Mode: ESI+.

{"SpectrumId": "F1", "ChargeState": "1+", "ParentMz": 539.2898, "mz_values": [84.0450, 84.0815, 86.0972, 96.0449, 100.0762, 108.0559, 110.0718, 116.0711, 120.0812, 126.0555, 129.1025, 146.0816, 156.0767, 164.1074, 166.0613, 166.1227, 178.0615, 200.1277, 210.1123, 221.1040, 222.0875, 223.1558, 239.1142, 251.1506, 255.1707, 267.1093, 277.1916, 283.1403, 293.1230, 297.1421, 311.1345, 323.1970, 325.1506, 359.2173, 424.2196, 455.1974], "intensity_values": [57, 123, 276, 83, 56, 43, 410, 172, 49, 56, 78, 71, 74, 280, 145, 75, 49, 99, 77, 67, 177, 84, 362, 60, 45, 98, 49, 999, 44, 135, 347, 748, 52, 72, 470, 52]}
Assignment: Fragments with one fitting formula: 164.1074 C10H14NO+, 156.0767 C6H10N3O2+, 146.0816 C6H12NO3+, 129.1025 C6H13N2O+, 126.0555 C6H8NO2+, 116.0711 C5H10NO2+, 100.0762 C5H10NO+, 96.0449 C5H6NO+, 86.0972 C5H12N+, 84.0815 C5H10N+, 84.0450 C4H6NO+. Commonly read as 86.0972 (leucine or isoleucine immonium), though other structures fit. It comes off at 3.1 min.

{"SpectrumId": "F2", "ChargeState": "1+", "ParentMz": 490.2876, "mz_values": [84.0450, 84.0815, 86.0971, 102.0556, 110.0718, 116.0710, 127.0867, 129.1024, 150.0914, 164.1073, 180.1016, 185.1646, 194.1171, 198.0757, 198.1129, 212.1281, 216.0886, 216.1231, 230.1391, 234.1334, 245.0788, 248.1481, 263.1757, 265.1915, 291.1706, 293.1506, 293.1867, 311.1964, 321.1455, 321.1822, 329.2065, 339.1918, 357.2039, 406.2341, 436.2454, 454.2575], "intensity_values": [103, 213, 415, 88, 88, 819, 77, 131, 227, 306, 86, 82, 101, 85, 234, 341, 105, 505, 451, 112, 70, 78, 999, 87, 885, 370, 208, 575, 174, 187, 130, 220, 113, 573, 97, 127], "ann": ["C4H6NO+", "C5H10N+", "C5H12N+", "C4H8NO2+", "C5H8N3+", "C5H10NO2+", "C6H11N2O+", "C6H13N2O+", "C9H12NO+", "C10H14NO+", "C10H14NO2+", "C10H21N2O+", "C11H16NO2+", "C9H12NO4+", "C10H16NO3+", "C11H18NO3+", "C10H10N5O+", "C10H18NO4+", "C11H20NO4+", "C10H20NO5+", "", "", "C15H23N2O2+", "C15H25N2O2+", "", "", "C16H25N2O3+", "C16H27N2O4+", "", "", "", "C17H27N2O5+", "C17H29N2O6+", "", "", ""]}
Assignment: Ion formula probably C21H40N5O8+. This spectrum alone may not be enough to confirm it. Estimated probability 0.59. It comes off at 3.1 min.

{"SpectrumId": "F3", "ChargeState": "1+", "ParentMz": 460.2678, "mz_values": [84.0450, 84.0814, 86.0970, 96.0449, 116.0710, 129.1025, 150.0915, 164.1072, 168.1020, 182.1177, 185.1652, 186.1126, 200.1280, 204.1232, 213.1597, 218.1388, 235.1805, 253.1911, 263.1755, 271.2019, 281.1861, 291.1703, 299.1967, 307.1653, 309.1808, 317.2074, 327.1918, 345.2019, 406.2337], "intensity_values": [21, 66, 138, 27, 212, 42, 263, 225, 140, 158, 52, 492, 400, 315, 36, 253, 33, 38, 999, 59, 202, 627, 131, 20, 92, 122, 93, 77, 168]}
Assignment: Fragments with one fitting formula: 164.1072 C10H14NO+, 150.0915 C9H12NO+, 116.0710 C5H10NO2+, 86.0970 C5H12N+, 84.0814 C5H10N+. It comes off at 3.1 min.

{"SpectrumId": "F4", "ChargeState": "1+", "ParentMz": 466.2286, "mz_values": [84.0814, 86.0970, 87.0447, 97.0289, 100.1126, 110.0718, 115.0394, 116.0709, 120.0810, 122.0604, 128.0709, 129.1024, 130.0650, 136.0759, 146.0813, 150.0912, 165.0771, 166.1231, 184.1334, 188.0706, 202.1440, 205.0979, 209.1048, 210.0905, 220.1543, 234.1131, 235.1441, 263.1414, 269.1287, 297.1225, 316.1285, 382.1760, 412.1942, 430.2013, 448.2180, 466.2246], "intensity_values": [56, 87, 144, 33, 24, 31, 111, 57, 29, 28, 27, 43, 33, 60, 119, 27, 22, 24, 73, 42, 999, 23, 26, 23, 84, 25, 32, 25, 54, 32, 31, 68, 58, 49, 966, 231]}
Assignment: Precursor loses H2O to 448.2180. Fragments with one fitting formula: 146.0813 C6H12NO3+, 136.0759 C8H10NO+, 116.0709 C5H10NO2+, 115.0394 C5H7O3+, 87.0447 C4H7O2+, 86.0970 C5H12N+, 84.0814 C5H10N+. It comes off at 3.1 min.

{"SpectrumId": "F5", "ChargeState": "1+", "ParentMz": 330.2394, "mz_values": [86.0970, 132.0446, 185.1650, 213.1598, 231.1704, 244.1080], "intensity_values": [912, 49, 999, 365, 89, 24], "ann": ["C5H12N+", "C8H6NO+", "C10H21N2O+", "C11H21N2O2+", "C11H23N2O3+ loss of C5H9NO", ""]}
Assignment: Tentatively Ile-Val-Val, CCC(C)C(N)C(=O)NC(C(=O)NC(C(=O)O)C(C)C)C(C)C or a related isomer (C16H31N3O4, [M+H]+). Likely class: Polypeptides. Estimated probability 0.52. It comes off at 3.2 min.
Structure candidates for C16H31N3O4 [M+H]+, most likely first: 0.22 Ile-Val-Val, CCC(C)C(N)C(=O)NC(C(=O)NC(C(=O)O)C(C)C)C(C)C; 0.19 Leu-Val-Val, CC(C)CC(N)C(=O)NC(C(=O)NC(C(=O)O)C(C)C)C(C)C; 0.03 Val-Leu-Val, CC(C)CC(NC(=O)C(N)C(C)C)C(=O)NC(C(=O)O)C(C)C; 0.56 something else

{"SpectrumId": "F6", "ChargeState": "1+", "ParentMz": 352.2228, "mz_values": [84.0814, 86.0971, 110.0718, 116.0708, 120.0811, 129.1023, 136.0755, 140.0683, 143.1181, 154.0840, 162.0553, 164.0683, 165.0548, 182.0812, 206.0455, 207.1492, 235.1427, 253.1524, 334.1736, 352.2213], "intensity_values": [29, 52, 9, 19, 27, 15, 17, 145, 33, 23, 11, 69, 10, 17, 11, 10, 17, 432, 10, 999], "ann": ["C5H10N+", "C5H12N+", "", "C5H10NO2+", "C8H10N+", "", "", "C5H11NNaO2+", "C7H15N2O+", "C6H13NNaO2+", "", "C7H11NNaO2+", "", "", "", "", "", "C11H22N2NaO3+ loss of C5H9NO", "", "precursor"]}
Assignment: C16H31N3NaO4+; most likely C16H31N3O4 as [M+Na]+. No structure assigned. Estimated probability 0.82. It comes off at 3.2 min.

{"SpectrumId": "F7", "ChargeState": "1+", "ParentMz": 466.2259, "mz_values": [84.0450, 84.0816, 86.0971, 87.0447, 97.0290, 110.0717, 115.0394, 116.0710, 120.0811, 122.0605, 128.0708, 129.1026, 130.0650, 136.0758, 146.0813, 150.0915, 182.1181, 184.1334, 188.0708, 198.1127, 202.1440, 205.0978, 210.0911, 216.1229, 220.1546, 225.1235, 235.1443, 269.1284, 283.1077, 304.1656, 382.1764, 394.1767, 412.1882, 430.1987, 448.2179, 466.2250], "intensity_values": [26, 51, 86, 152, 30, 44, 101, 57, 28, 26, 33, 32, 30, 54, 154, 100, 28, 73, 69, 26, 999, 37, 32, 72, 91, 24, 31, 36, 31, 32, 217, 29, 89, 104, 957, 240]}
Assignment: Fragments with one fitting formula: 150.0915 C9H12NO+, 146.0813 C6H12NO3+, 136.0758 C8H10NO+, 116.0710 C5H10NO2+, 115.0394 C5H7O3+, 87.0447 C4H7O2+, 86.0971 C5H12N+, 84.0816 C5H10N+. It comes off at 3.2 min.

{"SpectrumId": "F8", "ChargeState": "1+", "ParentMz": 377.2292, "mz_values": [86.0970, 96.0449, 98.0969, 114.0553, 128.1073, 138.1278, 164.1071, 166.1227, 182.1177, 200.1282, 210.1125, 218.1387, 228.1232, 245.1859, 246.1334, 255.1703, 277.1910, 295.2015, 323.1966, 341.2071, 359.2179, 377.2281], "intensity_values": [234, 100, 29, 23, 23, 36, 376, 130, 99, 526, 86, 58, 21, 54, 24, 67, 69, 75, 999, 75, 130, 27], "ann": ["C5H12N+", "C5H6NO+", "", "", "", "", "C10H14NO+", "C10H16NO+", "C10H16NO2+", "C10H18NO3+", "", "C10H20NO4+", "", "C12H25N2O3+", "", "C13H23N2O3+", "C16H25N2O2+", "C16H27N2O3+ loss of CH6O4", "C17H27N2O4+ loss of 3 H2O", "C17H29N2O5+ loss of 2 H2O", "C17H31N2O6+ loss of H2O", "precursor"]}
Assignment: C17H33N2O7+; most likely C17H32N2O7 as [M+H]+. No structure assigned. Estimated probability 0.87. It comes off at 3.2 min.

{"SpectrumId": "F9", "ChargeState": "1+", "ParentMz": 326.1618, "mz_values": [84.0451, 84.0814, 86.0971, 105.0704, 110.0717, 116.0710, 132.0810, 134.0966, 164.1073, 183.1131, 211.1080, 212.1073, 230.1178, 248.1285, 290.1389, 308.1494, 309.0952, 326.1621], "intensity_values": [47, 36, 44, 380, 25, 999, 75, 65, 23, 245, 29, 57, 193, 39, 227, 500, 37, 114], "ann": ["C4H6NO+", "", "C5H12N+", "C8H9+", "", "C5H10NO2+", "C9H10N+", "C9H12N+", "", "", "", "C14H14NO+", "C14H16NO2+ loss of C2H8O4", "", "C16H20NO4+ loss of 2 H2O", "C16H22NO5+ loss of H2O", "", "precursor"]}
Assignment: Ion formula probably C16H24NO6+. This scan alone may not settle the call. Estimated probability 0.76. It comes off at 3.2 min.

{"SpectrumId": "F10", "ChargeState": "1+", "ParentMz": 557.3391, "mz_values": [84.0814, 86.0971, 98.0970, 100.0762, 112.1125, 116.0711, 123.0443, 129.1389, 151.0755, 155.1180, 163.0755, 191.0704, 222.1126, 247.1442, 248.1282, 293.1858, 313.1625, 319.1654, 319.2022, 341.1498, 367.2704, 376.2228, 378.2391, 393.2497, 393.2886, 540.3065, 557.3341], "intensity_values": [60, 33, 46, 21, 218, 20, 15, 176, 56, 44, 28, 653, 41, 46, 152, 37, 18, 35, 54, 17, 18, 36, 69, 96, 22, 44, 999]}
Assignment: Fragments with one fitting formula: 155.1180 C8H15N2O+, 129.1389 C7H17N2+, 112.1125 C7H14N+, 98.0970 C6H12N+, 86.0971 C5H12N+, 84.0814 C5H10N+. It comes off at 3.2 min.

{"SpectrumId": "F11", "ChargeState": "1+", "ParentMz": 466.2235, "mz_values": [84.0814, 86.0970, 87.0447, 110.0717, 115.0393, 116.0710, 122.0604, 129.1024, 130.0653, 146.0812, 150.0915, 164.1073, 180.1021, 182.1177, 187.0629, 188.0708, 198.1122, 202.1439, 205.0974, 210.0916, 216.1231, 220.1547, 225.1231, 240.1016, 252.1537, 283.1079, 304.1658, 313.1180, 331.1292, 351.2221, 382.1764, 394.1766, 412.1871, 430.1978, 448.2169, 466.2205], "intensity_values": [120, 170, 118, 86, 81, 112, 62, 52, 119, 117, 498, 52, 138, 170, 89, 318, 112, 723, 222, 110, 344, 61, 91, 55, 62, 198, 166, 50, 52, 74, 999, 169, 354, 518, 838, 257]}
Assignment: Fragments with one fitting formula: 164.1073 C10H14NO+, 150.0915 C9H12NO+, 146.0812 C6H12NO3+, 130.0653 C9H8N+, 129.1024 C6H13N2O+, 122.0604 C7H8NO+, 116.0710 C5H10NO2+, 115.0393 C5H7O3+, 110.0717 C5H8N3+, 87.0447 C4H7O2+, 86.0970 C5H12N+, 84.0814 C5H10N+. Commonly read as 86.0970 (leucine or isoleucine immonium), though other structures fit. It comes off at 3.2 min.

{"SpectrumId": "F12", "ChargeState": "1+", "ParentMz": 460.2688, "mz_values": [84.0449, 84.0814, 86.0970, 116.0710, 120.0810, 127.0869, 129.1025, 143.1182, 150.0915, 164.1071, 168.1020, 182.1177, 185.1650, 186.1125, 200.1282, 204.1232, 213.1596, 218.1387, 235.1805, 245.1864, 253.1906, 263.1754, 271.2015, 274.1877, 281.1860, 291.1702, 299.1965, 307.1654, 309.1809, 317.2070, 327.1916, 338.2067, 345.2020, 406.2337, 424.2441, 460.2710], "intensity_values": [25, 85, 253, 259, 39, 48, 42, 29, 274, 245, 112, 184, 54, 617, 264, 403, 43, 100, 39, 26, 42, 999, 55, 40, 186, 654, 121, 42, 83, 107, 80, 23, 66, 224, 27, 92], "ann": ["", "C5H10N+", "C5H12N+", "C5H10NO2+", "", "", "", "", "C9H12NO+", "C10H14NO+", "C9H14NO2+", "C10H16NO2+", "", "C9H16NO3+", "C10H18NO3+", "C9H18NO4+", "", "C10H20NO4+", "", "", "", "", "", "", "", "", "", "", "", "", "", "", "", "", "", "precursor"]}
Assignment: Ion formula probably C26H38NO6+. This spectrum alone may not be enough to confirm it. Estimated probability 0.62. It comes off at 3.2 min.
Structure candidates, most likely first: 0.10 CC(=O)OC(C)C=CC(=O)NC1CC(C)C(CC=C(C)C=CC2OCCC3(CO3)C2O)OC1C as [M+H-H2O]+; 0.06 Spliceostatin E, CC(=O)OC(C)C=CC(=O)NC1CC(C)C(CC=C(C)C=CC2CC(C)=CC(=O)O2)OC1C as [M+H]+; 0.84 something else

{"SpectrumId": "F13", "ChargeState": "1+", "ParentMz": 342.2393, "mz_values": [86.0970, 116.0709, 199.1806, 227.1754, 229.1548, 255.1704, 297.0950, 325.0897], "intensity_values": [999, 732, 640, 244, 25, 27, 29, 52], "ann": ["C5H12N+", "C5H10NO2+", "C11H23N2O+", "C12H23N2O2+", "", "", "", ""]}
Assignment: Tentatively Ile-Ile-Pro, CCC(C)C(N)C(=O)NC(C(=O)N1CCCC1C(=O)O)C(C)CC or a related isomer (C17H31N3O4, [M+H]+). Estimated probability 0.52. It comes off at 3.2 min.
Structure candidates for C17H31N3O4 [M+H]+, most likely first: 0.25 Ile-Ile-Pro, CCC(C)C(N)C(=O)NC(C(=O)N1CCCC1C(=O)O)C(C)CC; 0.08 Ile-Leu-Pro, CCC(C)C(N)C(=O)NC(CC(C)C)C(=O)N1CCCC1C(=O)O; 0.05 Leu-Ile-Pro, CCC(C)C(NC(=O)C(N)CC(C)C)C(=O)N1CCCC1C(=O)O; 0.05 Leu-Leu-Pro, CC(C)CC(N)C(=O)NC(CC(C)C)C(=O)N1CCCC1C(=O)O; 0.57 something else

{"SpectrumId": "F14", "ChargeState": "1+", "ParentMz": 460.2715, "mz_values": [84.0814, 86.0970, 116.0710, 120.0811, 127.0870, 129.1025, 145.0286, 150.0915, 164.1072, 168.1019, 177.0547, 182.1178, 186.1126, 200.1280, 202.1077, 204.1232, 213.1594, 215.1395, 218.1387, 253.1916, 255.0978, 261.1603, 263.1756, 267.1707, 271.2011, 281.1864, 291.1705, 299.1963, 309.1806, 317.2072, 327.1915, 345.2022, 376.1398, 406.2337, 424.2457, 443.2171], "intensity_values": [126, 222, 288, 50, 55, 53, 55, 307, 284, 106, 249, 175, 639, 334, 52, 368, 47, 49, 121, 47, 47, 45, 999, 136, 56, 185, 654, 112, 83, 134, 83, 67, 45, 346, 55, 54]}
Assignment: Fragments with one fitting formula: 164.1072 C10H14NO+, 150.0915 C9H12NO+, 129.1025 C6H13N2O+, 127.0870 C6H11N2O+, 120.0811 C8H10N+, 116.0710 C5H10NO2+, 86.0970 C5H12N+, 84.0814 C5H10N+. Commonly read as 86.0970 (leucine or isoleucine immonium), though other structures fit. It comes off at 3.3 min.

{"SpectrumId": "F15", "ChargeState": "1+", "ParentMz": 366.2035, "mz_values": [81.0341, 84.0451, 84.0814, 86.0971, 105.0704, 110.0715, 116.0710, 120.0813, 121.0764, 129.1024, 130.0865, 136.0759, 138.0544, 150.0914, 157.1337, 165.0547, 172.0871, 178.0864, 182.0812, 185.1286, 190.0972, 207.1131, 218.0928, 221.1292, 232.1082, 237.1604, 253.1174, 267.1348, 295.1650, 320.1970, 325.1322, 343.1427, 348.1923, 348.2747, 349.1388, 366.2024], "intensity_values": [44, 52, 326, 999, 56, 83, 200, 154, 47, 170, 79, 184, 42, 49, 873, 113, 269, 39, 225, 284, 75, 49, 198, 45, 139, 49, 45, 51, 51, 41, 36, 55, 79, 39, 61, 560], "ann": ["C5H5O+", "C4H6NO+", "C5H10N+", "C5H12N+", "C8H9+", "C5H8N3+", "C5H10NO2+", "C8H10N+", "C7H9N2+", "C6H13N2O+", "C6H12NO2+", "C8H10NO+", "C7H8NO2+", "C9H12NO+", "C8H17N2O+", "C9H9O3+", "C10H10N3+", "", "C9H12NO3+", "C9H17N2O2+", "C10H12N3O+", "C11H15N2O2+", "C11H12N3O2+", "C12H17N2O2+", "C12H14N3O2+", "C13H21N2O2+", "", "C13H19N2O4+ loss of C5H9NO", "C15H23N2O4+ loss of C3H5NO", "C17H26N3O3+ loss of CH2O2", "", "", "C18H26N3O4+ loss of H2O", "", "", "precursor"]}
Assignment: Tentatively Ala-Ile-Tyr, CCC(C)C(NC(=O)C(C)N)C(=O)NC(Cc1ccc(O)cc1)C(=O)O or a related isomer (C18H27N3O5, [M+H]+). Likely class: Polypeptides. Estimated probability 0.52. It comes off at 3.3 min.
Structure candidates for C18H27N3O5 [M+H]+, most likely first: 0.17 Ile-Ala-Tyr, CCC(C)C(N)C(=O)NC(C)C(=O)NC(Cc1ccc(O)cc1)C(=O)O; 0.10 Ala-Ile-Tyr, CCC(C)C(NC(=O)C(C)N)C(=O)NC(Cc1ccc(O)cc1)C(=O)O; 0.06 Leu-Ala-Tyr, CC(C)CC(N)C(=O)NC(C)C(=O)NC(Cc1ccc(O)cc1)C(=O)O; 0.67 something else

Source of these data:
Organism or sample type: Mus musculus
Acquired on: Q Exactive
Preparation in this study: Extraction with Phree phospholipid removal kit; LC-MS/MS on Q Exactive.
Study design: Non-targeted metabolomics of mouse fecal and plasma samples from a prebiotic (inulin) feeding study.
Extract: Phree phospholipid removal kit
Material: feces
Treatment: inulin prebiotic
Study: Plasma and Fecal Samples
